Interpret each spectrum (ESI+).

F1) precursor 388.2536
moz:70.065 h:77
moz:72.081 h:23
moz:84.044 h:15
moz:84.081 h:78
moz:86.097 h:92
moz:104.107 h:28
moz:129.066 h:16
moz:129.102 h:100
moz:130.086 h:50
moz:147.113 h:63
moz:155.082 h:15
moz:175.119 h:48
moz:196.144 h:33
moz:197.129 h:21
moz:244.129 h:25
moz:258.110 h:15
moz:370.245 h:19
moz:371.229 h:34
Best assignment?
C17H34N5O5+; most likely C17H33N5O5 as [M+H]+. No structure assigned. Class: Polypeptides. Estimated probability 0.97. Retention time: 20 s.
Peak formulas, by exact mass: m/z 70.065 C4H8N+ | m/z 72.081 C4H10N+ | m/z 84.044 C4H6NO+ | m/z 84.081 C5H10N+ | m/z 86.097 C5H12N+ | m/z 104.107 C5H14NO+ | m/z 129.066 C5H9N2O2+ | m/z 129.102 C6H13N2O+ | m/z 130.086 C6H12NO2+ | m/z 147.113 C6H15N2O2+ | m/z 155.082 C7H11N2O2+ | m/z 175.119 C6H15N4O2+ | m/z 196.144 C10H18N3O+ loss of C7H16N2O4 | m/z 197.129 C10H17N2O2+ loss of C7H17N3O3 | m/z 244.129 C10H18N3O4+ loss of C7H16N2O | m/z 370.245 C17H32N5O4+ loss of H2O | m/z 371.229 C17H31N4O5+ loss of NH3
Chance of each structure for C17H33N5O5 [M+H]+: glutaminylisoleucyllysine, CCC(C)C(NC(=O)C(N)CCC(N)=O)C(=O)NC(CCCCN)C(=O)O 0.16 | glutaminylleucyllysine, CC(C)CC(NC(=O)C(N)CCC(N)=O)C(=O)NC(CCCCN)C(=O)O 0.14 | not listed 0.70

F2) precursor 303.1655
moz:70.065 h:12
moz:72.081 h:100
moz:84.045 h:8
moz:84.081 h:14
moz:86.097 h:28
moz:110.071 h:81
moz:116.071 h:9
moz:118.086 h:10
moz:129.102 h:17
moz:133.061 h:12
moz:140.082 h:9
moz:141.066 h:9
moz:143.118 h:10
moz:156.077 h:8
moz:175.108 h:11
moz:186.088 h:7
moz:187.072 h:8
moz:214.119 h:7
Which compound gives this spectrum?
C12H23N4O5+; most likely C12H22N4O5 as [M+H]+. No structure assigned. Estimated probability 0.73. Retention time: 23 s.
Peak formulas, by exact mass: m/z 70.065 C4H8N+ | m/z 72.081 C4H10N+ | m/z 84.045 C4H6NO+ | m/z 84.081 C5H10N+ | m/z 86.097 C5H12N+ | m/z 110.071 C5H8N3+ loss of C7H15NO5 | m/z 116.071 C5H10NO2+ loss of C7H13N3O3 | m/z 118.086 C5H12NO2+ loss of C7H11N3O3 | m/z 129.102 C6H13N2O+ loss of C6H10N2O4 | m/z 133.061 C4H9N2O3+ loss of C8H14N2O2 | m/z 140.082 C6H10N3O+ loss of C6H13NO4 | m/z 141.066 C6H9N2O2+ loss of C6H14N2O3 | m/z 143.118 C7H15N2O+ loss of C5H8N2O4 | m/z 156.077 C6H10N3O2+ loss of C6H13NO3 | m/z 175.108 C7H15N2O3+ loss of C5H8N2O2 | m/z 186.088 C7H12N3O3+ loss of C5H11NO2 | m/z 187.072 C7H11N2O4+ loss of C5H12N2O | m/z 214.119 C9H16N3O3+ loss of C3H7NO2
Chance of each structure for C12H22N4O5 [M+H]+: Val-Ala-Asn, CC(NC(=O)C(N)C(C)C)C(=O)NC(CC(N)=O)C(=O)O 0.23 | not listed 0.77

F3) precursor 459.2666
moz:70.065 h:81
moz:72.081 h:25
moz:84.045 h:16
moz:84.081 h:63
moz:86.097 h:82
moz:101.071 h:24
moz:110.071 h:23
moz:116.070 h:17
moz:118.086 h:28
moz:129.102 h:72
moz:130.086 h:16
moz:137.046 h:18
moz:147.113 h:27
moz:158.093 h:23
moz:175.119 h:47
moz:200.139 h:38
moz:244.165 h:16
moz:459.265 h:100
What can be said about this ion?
Small ions: 158.093 C6H12N3O2+, 147.113 C6H15N2O2+, 137.046 C5H5N4O+, 129.102 C6H13N2O+, 118.086 C5H12NO2+, 116.070 C5H10NO2+, 110.071 C5H8N3+, 101.071 C4H9N2O+, 86.097 C5H12N+, 84.081 C5H10N+, 84.045 C4H6NO+, 72.081 C4H10N+, 70.065 C4H8N+. Possible markers: 110.071 (histidine immonium), 86.097 (leucine or isoleucine immonium), 84.081 (lysine or pipecolate immonium). No confident formula. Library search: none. Retention time: 24 s.

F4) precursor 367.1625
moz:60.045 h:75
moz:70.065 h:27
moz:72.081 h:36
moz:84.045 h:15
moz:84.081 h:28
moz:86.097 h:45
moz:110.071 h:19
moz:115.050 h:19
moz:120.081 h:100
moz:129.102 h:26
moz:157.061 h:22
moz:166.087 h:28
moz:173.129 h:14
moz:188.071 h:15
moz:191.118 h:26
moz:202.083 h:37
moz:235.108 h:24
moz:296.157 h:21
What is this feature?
Tentatively Ser-Asn-Phe, NC(=O)CC(NC(=O)C(N)CO)C(=O)NC(Cc1ccccc1)C(=O)O or a related isomer (C16H22N4O6, [M+H]+). Estimated probability 0.54. Retention time: 47 s.
Peak formulas, by exact mass: m/z 60.045 C2H6NO+ | m/z 70.065 C4H8N+ | m/z 72.081 C4H10N+ | m/z 84.045 C4H6NO+ | m/z 84.081 C5H10N+ | m/z 86.097 C5H12N+ | m/z 110.071 C5H8N3+ | m/z 115.050 C4H7N2O2+ | m/z 120.081 C8H10N+ | m/z 129.102 C6H13N2O+ | m/z 157.061 C6H9N2O3+ | m/z 166.087 C9H12NO2+ | m/z 173.129 C8H17N2O2+ loss of C8H6N2O4 | m/z 188.071 C11H10NO2+ loss of C5H13N3O4 | m/z 191.118 C11H15N2O+ loss of C5H8N2O5 | m/z 202.083 C7H12N3O4+ loss of C9H11NO2 | m/z 235.108 C12H15N2O3+ loss of C4H8N2O3
Chance of each structure for C16H22N4O6 [M+H]+: Ser-Asn-Phe, NC(=O)CC(NC(=O)C(N)CO)C(=O)NC(Cc1ccccc1)C(=O)O 0.54 | Asn-Ser-Phe, NC(=O)CC(N)C(=O)NC(CO)C(=O)NC(Cc1ccccc1)C(=O)O 0.04 | not listed 0.42

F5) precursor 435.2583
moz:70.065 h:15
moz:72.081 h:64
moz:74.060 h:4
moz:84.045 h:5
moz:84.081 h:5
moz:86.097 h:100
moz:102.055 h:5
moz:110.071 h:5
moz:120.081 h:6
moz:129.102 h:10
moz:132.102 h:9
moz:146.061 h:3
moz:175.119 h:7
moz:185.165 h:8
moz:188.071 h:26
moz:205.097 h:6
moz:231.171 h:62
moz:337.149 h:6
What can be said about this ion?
Small ions: 132.102 C6H14NO2+, 129.102 C6H13N2O+, 120.081 C8H10N+, 110.071 C5H8N3+, 86.097 C5H12N+, 84.045 C4H6NO+, 72.081 C4H10N+, 70.065 C4H8N+. Possible markers: 86.097 (leucine or isoleucine immonium). No confident formula. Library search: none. Retention time: 48 s.

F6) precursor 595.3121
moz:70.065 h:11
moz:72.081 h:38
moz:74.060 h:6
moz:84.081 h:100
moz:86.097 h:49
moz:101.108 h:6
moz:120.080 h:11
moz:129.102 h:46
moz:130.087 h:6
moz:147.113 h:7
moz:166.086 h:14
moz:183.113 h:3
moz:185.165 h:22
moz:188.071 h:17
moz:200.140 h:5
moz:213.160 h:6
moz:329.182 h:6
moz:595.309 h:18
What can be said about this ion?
Small ions: 147.113 C6H15N2O2+, 130.087 C6H12NO2+, 129.102 C6H13N2O+, 120.080 C8H10N+, 101.108 C5H13N2+, 86.097 C5H12N+, 84.081 C5H10N+, 74.060 C3H8NO+, 72.081 C4H10N+, 70.065 C4H8N+. Possible markers: 86.097 (leucine or isoleucine immonium), 84.081 (lysine or pipecolate immonium). Formula candidates: C32H43N4O7+, score 0.14. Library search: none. Retention time: 49 s.

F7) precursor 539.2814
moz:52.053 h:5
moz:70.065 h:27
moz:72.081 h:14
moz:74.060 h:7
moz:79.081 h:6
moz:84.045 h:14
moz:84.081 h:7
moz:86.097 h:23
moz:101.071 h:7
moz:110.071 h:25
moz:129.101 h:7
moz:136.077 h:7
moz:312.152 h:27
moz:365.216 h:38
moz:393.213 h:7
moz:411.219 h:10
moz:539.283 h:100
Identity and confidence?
C22H40N6NaO8+; most likely C22H40N6O8 as [M+Na]+. No structure assigned. Estimated probability 0.80. Retention time: 89 s.
Peak formulas, by exact mass: m/z 70.065 C4H8N+ | m/z 72.081 C4H10N+ | m/z 74.060 C3H8NO+ | m/z 84.045 C4H6NO+ | m/z 84.081 C5H10N+ | m/z 86.097 C5H12N+ | m/z 101.071 C4H9N2O+ | m/z 110.071 C5H8N3+ | m/z 136.077 C8H10NO+ | m/z 312.152 C9H22N5O7+ | m/z 539.283 C22H40N6NaO8+ (precursor)

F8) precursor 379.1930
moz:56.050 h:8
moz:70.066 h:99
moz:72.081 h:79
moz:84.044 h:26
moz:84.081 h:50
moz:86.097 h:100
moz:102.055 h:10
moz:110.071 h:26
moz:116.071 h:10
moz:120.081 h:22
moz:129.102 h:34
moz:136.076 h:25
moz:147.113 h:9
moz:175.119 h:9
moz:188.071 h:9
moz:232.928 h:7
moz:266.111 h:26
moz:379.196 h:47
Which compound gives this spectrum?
Small ions: 147.113 C6H15N2O2+, 136.076 C8H10NO+, 129.102 C6H13N2O+, 120.081 C8H10N+, 116.071 C5H10NO2+, 110.071 C5H8N3+, 102.055 C4H8NO2+, 86.097 C5H12N+, 84.081 C5H10N+, 84.044 C4H6NO+, 72.081 C4H10N+, 70.066 C4H8N+, 56.050 C3H6N+. Possible markers: 136.076 (tyrosine immonium), 120.081 (phenylalanine immonium), 110.071 (histidine immonium). No confident formula. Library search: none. Retention time: 97 s.

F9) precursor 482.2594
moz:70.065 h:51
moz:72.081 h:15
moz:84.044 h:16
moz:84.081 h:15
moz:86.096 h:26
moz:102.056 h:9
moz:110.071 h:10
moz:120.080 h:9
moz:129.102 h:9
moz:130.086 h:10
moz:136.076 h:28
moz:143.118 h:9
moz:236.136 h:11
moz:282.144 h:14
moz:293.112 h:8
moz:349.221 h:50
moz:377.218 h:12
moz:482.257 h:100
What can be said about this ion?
C20H37N5NaO7+; most likely C20H37N5O7 as [M+Na]+. No structure assigned. This ion alone may not settle the call. Estimated probability 0.73. Retention time: 105 s.
Peak formulas, by exact mass: m/z 70.065 C4H8N+ | m/z 72.081 C4H10N+ | m/z 84.044 C4H6NO+ | m/z 84.081 C5H10N+ | m/z 86.096 C5H12N+ | m/z 102.056 C4H8NO2+ | m/z 110.071 C5H8N3+ | m/z 120.080 C8H10N+ | m/z 129.102 C6H13N2O+ | m/z 130.086 C6H12NO2+ | m/z 136.076 C8H10NO+ | m/z 143.118 C7H15N2O+ | m/z 293.112 C12H18N2NaO5+ loss of C8H19N3O2 | m/z 349.221 C16H30N4NaO3+ loss of C4H7NO4 | m/z 482.257 C20H37N5NaO7+ (precursor)

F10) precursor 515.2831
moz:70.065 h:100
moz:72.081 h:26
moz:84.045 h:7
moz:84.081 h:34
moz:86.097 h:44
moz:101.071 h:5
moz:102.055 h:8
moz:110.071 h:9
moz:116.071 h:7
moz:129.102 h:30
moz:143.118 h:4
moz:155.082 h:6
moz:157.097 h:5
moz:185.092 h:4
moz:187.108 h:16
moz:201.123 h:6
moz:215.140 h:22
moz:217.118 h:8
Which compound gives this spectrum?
Ion formula probably C22H39N6O8+. This ion alone may not settle the call. Estimated probability 0.70. Retention time: 112 s.
Peak formulas, by exact mass: m/z 70.065 C4H8N+ | m/z 72.081 C4H10N+ | m/z 84.045 C4H6NO+ | m/z 84.081 C5H10N+ | m/z 86.097 C5H12N+ | m/z 101.071 C4H9N2O+ | m/z 102.055 C4H8NO2+ | m/z 110.071 C5H8N3+ | m/z 116.071 C5H10NO2+ | m/z 129.102 C6H13N2O+ | m/z 143.118 C7H15N2O+ | m/z 155.082 C7H11N2O2+ | m/z 157.097 C7H13N2O2+ | m/z 187.108 C8H15N2O3+ | m/z 201.123 C9H17N2O3+ | m/z 215.140 C10H19N2O3+ | m/z 217.118 C9H17N2O4+

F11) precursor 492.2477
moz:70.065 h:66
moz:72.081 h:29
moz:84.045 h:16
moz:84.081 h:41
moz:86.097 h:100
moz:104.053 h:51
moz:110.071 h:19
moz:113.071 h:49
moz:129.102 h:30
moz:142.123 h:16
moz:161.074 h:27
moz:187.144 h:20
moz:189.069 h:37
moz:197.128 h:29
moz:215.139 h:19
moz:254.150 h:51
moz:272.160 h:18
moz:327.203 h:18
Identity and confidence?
Ion formula probably C20H38N5O7S+. Estimated probability 0.69. Retention time: 118 s.
Peak formulas, by exact mass: m/z 70.065 C4H8N+ | m/z 72.081 C4H10N+ | m/z 84.045 C4H6NO+ | m/z 84.081 C5H10N+ | m/z 86.097 C5H12N+ | m/z 104.053 C4H10NS+ | m/z 110.071 C5H8N3+ | m/z 113.071 C5H9N2O+ | m/z 129.102 C6H13N2O+ | m/z 142.123 C8H16NO+ | m/z 161.074 C6H13N2OS+ | m/z 187.144 C9H19N2O2+ | m/z 197.128 C10H17N2O2+ | m/z 215.139 C10H19N2O3+ | m/z 254.150 C12H20N3O3+ | m/z 272.160 C12H22N3O4+ | m/z 327.203 C15H27N4O4+ loss of C5H11NO3S

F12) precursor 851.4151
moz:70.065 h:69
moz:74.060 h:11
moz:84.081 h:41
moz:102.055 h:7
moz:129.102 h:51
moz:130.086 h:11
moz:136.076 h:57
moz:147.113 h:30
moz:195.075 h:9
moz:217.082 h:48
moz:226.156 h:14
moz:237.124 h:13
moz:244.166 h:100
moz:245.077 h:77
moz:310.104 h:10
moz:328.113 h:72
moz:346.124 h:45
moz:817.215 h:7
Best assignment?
Small ions: 147.113 C6H15N2O2+, 136.076 C8H10NO+, 130.086 C6H12NO2+, 129.102 C6H13N2O+, 102.055 C4H8NO2+, 84.081 C5H10N+, 74.060 C3H8NO+, 70.065 C4H8N+. Possible markers: 136.076 (tyrosine immonium), 84.081 (lysine or pipecolate immonium), 70.065 (proline immonium). No confident formula. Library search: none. Retention time: 125 s.

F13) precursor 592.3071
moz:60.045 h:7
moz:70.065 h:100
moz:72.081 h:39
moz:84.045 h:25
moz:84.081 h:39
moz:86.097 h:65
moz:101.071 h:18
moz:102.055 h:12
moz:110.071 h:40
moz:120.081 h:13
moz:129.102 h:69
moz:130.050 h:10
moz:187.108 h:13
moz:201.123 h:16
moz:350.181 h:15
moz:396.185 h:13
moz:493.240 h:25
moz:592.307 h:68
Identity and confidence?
C25H43N7NaO8+; most likely C25H43N7O8 as [M+Na]+. No structure assigned. Class: Polypeptides. This ion alone may not settle the call. Estimated probability 0.87. Retention time: 131 s.
Peak formulas, by exact mass: m/z 60.045 C2H6NO+ | m/z 70.065 C4H8N+ | m/z 72.081 C4H10N+ | m/z 84.045 C4H6NO+ | m/z 84.081 C5H10N+ | m/z 86.097 C5H12N+ | m/z 101.071 C4H9N2O+ | m/z 102.055 C4H8NO2+ | m/z 110.071 C5H8N3+ | m/z 120.081 C8H10N+ | m/z 129.102 C6H13N2O+ | m/z 130.050 C5H8NO3+ | m/z 187.108 C8H15N2O3+ | m/z 201.123 C9H17N2O3+ | m/z 592.307 C25H43N7NaO8+ (precursor)

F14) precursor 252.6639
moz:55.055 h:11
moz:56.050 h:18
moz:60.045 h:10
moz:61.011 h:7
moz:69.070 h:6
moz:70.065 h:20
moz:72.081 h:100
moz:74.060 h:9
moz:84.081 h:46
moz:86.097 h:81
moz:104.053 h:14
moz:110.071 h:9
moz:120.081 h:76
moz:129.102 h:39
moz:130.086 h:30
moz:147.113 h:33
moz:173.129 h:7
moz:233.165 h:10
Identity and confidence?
No confident formula. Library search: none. Retention time: 134 s.

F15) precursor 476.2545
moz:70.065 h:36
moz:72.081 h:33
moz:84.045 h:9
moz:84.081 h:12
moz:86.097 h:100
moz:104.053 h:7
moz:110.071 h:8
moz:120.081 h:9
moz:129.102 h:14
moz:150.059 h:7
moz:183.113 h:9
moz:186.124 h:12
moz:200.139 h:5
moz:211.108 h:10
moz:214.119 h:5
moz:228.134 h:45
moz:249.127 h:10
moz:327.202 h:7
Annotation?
Ion formula probably C20H38N5O6S+. Estimated probability 0.55. Retention time: 158 s.
Peak formulas, by exact mass: m/z 70.065 C4H8N+ | m/z 72.081 C4H10N+ | m/z 84.045 C4H6NO+ | m/z 84.081 C5H10N+ | m/z 86.097 C5H12N+ | m/z 104.053 C4H10NS+ | m/z 110.071 C5H8N3+ | m/z 120.081 C8H10N+ | m/z 129.102 C6H13N2O+ | m/z 150.059 C5H12NO2S+ | m/z 183.113 C9H15N2O2+ | m/z 186.124 C8H16N3O2+ | m/z 200.139 C9H18N3O2+ | m/z 211.108 C10H15N2O3+ | m/z 214.119 C9H16N3O3+ | m/z 228.134 C10H18N3O3+ | m/z 327.202 C15H27N4O4+ loss of C5H11NO2S

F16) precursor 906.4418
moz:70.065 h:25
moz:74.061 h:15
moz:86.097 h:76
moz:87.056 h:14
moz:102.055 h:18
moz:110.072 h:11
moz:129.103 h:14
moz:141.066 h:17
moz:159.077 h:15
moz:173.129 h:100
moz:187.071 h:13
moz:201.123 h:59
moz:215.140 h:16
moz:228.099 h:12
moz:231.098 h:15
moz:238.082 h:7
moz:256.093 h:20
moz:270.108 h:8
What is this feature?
Ion formula probably C37H64N9O17+. Estimated probability 0.80. Retention time: 161 s.
Peak formulas, by exact mass: m/z 70.065 C4H8N+ | m/z 74.061 C3H8NO+ | m/z 86.097 C5H12N+ | m/z 87.056 C3H7N2O+ | m/z 102.055 C4H8NO2+ | m/z 110.072 C5H8N3+ | m/z 129.103 C6H13N2O+ | m/z 141.066 C6H9N2O2+ | m/z 159.077 C6H11N2O3+ | m/z 173.129 C8H17N2O2+ | m/z 187.071 C7H11N2O4+ | m/z 201.123 C9H17N2O3+ | m/z 215.140 C10H19N2O3+ | m/z 228.099 C10H10N7+ | m/z 238.082 C10H12N3O4+ | m/z 256.093 C10H14N3O5+ | m/z 270.108 C11H16N3O5+

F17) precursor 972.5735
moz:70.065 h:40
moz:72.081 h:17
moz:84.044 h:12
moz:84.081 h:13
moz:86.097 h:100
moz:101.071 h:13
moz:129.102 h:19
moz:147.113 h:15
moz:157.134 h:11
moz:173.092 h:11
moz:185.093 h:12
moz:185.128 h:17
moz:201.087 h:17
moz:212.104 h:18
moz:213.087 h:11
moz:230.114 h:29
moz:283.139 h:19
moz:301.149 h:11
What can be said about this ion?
Small ions: 173.092 C7H13N2O3+, 157.134 C8H17N2O+, 147.113 C6H15N2O2+, 129.102 C6H13N2O+, 101.071 C4H9N2O+, 86.097 C5H12N+, 84.081 C5H10N+, 84.044 C4H6NO+, 72.081 C4H10N+, 70.065 C4H8N+. Possible markers: 86.097 (leucine or isoleucine immonium), 70.065 (proline immonium). No confident formula. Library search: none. Retention time: 182 s.

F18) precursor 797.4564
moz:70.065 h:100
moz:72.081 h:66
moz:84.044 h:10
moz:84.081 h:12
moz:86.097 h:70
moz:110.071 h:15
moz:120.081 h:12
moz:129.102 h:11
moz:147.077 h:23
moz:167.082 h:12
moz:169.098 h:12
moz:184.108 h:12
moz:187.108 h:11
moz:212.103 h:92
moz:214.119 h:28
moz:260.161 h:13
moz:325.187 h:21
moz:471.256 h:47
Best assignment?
Small ions: 167.082 C8H11N2O2+, 147.077 C5H11N2O3+, 129.102 C6H13N2O+, 120.081 C8H10N+, 110.071 C5H8N3+, 86.097 C5H12N+, 84.081 C5H10N+, 84.044 C4H6NO+, 72.081 C4H10N+, 70.065 C4H8N+. Possible markers: 86.097 (leucine or isoleucine immonium), 70.065 (proline immonium). No confident formula. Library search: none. Retention time: 183 s.

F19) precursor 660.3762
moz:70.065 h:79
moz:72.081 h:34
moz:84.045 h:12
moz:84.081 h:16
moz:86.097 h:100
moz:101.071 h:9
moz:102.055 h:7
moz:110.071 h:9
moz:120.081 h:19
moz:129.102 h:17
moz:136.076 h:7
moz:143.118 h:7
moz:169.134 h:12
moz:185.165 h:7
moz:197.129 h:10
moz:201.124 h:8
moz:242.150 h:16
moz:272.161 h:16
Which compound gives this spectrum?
Small ions: 169.134 C9H17N2O+, 143.118 C7H15N2O+, 136.076 C8H10NO+, 129.102 C6H13N2O+, 120.081 C8H10N+, 110.071 C5H8N3+, 102.055 C4H8NO2+, 101.071 C4H9N2O+, 86.097 C5H12N+, 84.081 C5H10N+, 84.045 C4H6NO+, 72.081 C4H10N+, 70.065 C4H8N+. Possible markers: 120.081 (phenylalanine immonium), 86.097 (leucine or isoleucine immonium), 84.081 (lysine or pipecolate immonium). No confident formula. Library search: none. Retention time: 196 s.

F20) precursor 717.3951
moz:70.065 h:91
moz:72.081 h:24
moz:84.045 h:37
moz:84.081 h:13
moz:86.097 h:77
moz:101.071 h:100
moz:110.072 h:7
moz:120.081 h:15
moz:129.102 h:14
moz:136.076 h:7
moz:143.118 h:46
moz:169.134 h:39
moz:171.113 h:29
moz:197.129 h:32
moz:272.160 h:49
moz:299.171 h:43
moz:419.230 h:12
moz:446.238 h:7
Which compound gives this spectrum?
Ion formula probably C34H53N8O9+. This scan alone may not settle the call. Estimated probability 0.73. Retention time: 198 s.
Peak formulas, by exact mass: m/z 70.065 C4H8N+ | m/z 72.081 C4H10N+ | m/z 84.045 C4H6NO+ | m/z 84.081 C5H10N+ | m/z 86.097 C5H12N+ | m/z 101.071 C4H9N2O+ | m/z 110.072 C5H8N3+ | m/z 120.081 C8H10N+ | m/z 129.102 C6H13N2O+ | m/z 136.076 C8H10NO+ | m/z 143.118 C7H15N2O+ | m/z 169.134 C9H17N2O+ | m/z 171.113 C8H15N2O2+ | m/z 197.129 C10H17N2O2+ | m/z 272.160 C12H22N3O4+

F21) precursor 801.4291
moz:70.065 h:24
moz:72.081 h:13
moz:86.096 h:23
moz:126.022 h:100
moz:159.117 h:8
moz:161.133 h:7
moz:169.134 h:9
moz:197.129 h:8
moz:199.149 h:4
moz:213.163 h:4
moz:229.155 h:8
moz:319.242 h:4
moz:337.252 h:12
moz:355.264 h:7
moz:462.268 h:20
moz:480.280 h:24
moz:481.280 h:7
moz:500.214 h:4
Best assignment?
Small ions: 169.134 C9H17N2O+, 161.133 C12H17+, 159.117 C12H15+, 86.096 C5H12N+, 72.081 C4H10N+, 70.065 C4H8N+. Possible markers: 86.096 (leucine or isoleucine immonium), 70.065 (proline immonium). No confident formula. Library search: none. Retention time: 220 s.

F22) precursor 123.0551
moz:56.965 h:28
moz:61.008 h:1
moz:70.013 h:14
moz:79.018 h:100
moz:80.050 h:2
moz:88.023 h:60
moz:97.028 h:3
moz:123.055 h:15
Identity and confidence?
C6H7N2O+; most likely C6H6N2O as [M+H]+. No structure assigned. Retention time: 229 s.

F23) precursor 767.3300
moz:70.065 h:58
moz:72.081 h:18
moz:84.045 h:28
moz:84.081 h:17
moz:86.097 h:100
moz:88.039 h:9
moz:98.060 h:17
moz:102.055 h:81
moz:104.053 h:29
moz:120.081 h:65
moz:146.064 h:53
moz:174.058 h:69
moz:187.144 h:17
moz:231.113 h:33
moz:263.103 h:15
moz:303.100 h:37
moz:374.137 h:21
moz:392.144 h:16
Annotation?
Small ions: 120.081 C8H10N+, 102.055 C4H8NO2+, 98.060 C5H8NO+, 88.039 C3H6NO2+, 86.097 C5H12N+, 84.081 C5H10N+, 84.045 C4H6NO+, 72.081 C4H10N+, 70.065 C4H8N+. Possible markers: 120.081 (phenylalanine immonium), 86.097 (leucine or isoleucine immonium), 84.081 (lysine or pipecolate immonium). No confident formula. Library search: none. Retention time: 230 s.

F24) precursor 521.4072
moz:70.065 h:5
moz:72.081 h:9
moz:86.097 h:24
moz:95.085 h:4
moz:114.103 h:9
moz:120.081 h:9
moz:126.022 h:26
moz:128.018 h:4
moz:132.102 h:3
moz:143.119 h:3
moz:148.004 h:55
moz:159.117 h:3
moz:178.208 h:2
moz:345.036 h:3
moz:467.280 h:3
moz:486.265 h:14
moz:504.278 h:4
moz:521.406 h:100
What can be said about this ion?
C29H53N4O4+; most likely C29H52N4O4 as [M+H]+. No structure assigned. Class: Steroids and steroid derivatives. This scan alone may not settle the call. Estimated probability 0.77. Retention time: 232 s.
Peak formulas, by exact mass: m/z 70.065 C4H8N+ | m/z 72.081 C4H10N+ | m/z 86.097 C5H12N+ | m/z 95.085 C7H11+ | m/z 114.103 C5H12N3+ | m/z 120.081 C8H10N+ | m/z 132.102 C6H14NO2+ | m/z 143.119 C7H15N2O+ | m/z 159.117 C12H15+ | m/z 521.406 C29H53N4O4+ (precursor)
Chance of each structure for C29H52N4O4 [M+H]+: CC(CCC(=O)NCCCCNC(=N)N)C1CCC2C3C(O)C(O)C4CC(O)CCC4(C)C3CCC12C (in silico) 0.18 | not listed 0.82

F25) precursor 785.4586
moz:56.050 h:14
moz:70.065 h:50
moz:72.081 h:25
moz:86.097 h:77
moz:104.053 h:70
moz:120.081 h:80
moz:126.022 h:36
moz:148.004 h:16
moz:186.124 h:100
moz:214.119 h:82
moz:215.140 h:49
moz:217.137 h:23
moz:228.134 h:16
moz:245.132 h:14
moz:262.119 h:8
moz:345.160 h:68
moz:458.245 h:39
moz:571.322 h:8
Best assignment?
Small ions: 120.081 C8H10N+, 86.097 C5H12N+, 72.081 C4H10N+, 70.065 C4H8N+, 56.050 C3H6N+. Possible markers: 120.081 (phenylalanine immonium), 86.097 (leucine or isoleucine immonium), 70.065 (proline immonium). No confident formula. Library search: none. Retention time: 232 s.
